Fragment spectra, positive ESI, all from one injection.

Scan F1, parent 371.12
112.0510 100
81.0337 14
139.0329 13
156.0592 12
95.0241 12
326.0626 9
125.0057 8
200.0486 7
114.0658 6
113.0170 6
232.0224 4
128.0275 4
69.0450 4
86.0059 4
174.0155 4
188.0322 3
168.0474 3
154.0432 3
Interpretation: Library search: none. Formula: undetermined. Fragments with one fitting formula: 114.0658 C4H8N3O+, 112.0510 C4H6N3O+, 95.0241 C4H3N2O+, 81.0337 C5H5O+. RT = 8.6 min

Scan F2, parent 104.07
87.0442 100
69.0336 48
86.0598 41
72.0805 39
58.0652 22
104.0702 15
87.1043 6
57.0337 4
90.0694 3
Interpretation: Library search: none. Formula: undetermined. Fragments with one fitting formula: 87.0442 C4H7O2+, 86.0598 C4H8NO+, 72.0805 C4H10N+, 58.0652 C3H8N+. RT = 8.6 min

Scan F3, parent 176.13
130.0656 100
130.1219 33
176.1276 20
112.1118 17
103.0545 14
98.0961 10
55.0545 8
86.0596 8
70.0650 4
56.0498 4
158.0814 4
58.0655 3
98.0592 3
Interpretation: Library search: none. Formula: undetermined. Fragments with one fitting formula: 112.1118 C7H14N+, 103.0545 C8H7+, 98.0961 C6H12N+, 55.0545 C4H7+. RT = 8.6 min

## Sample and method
Species: Homo sapiens
Mass spectrometer: Q Exactive
Material: urine
Method: pHILIC, Q Exactive, positive mode MS/MS
Smoking: NonSmoker
Clinical group: resistant hypertension patients
Extract: chloroform/methanol/water (1:3:1)
Title: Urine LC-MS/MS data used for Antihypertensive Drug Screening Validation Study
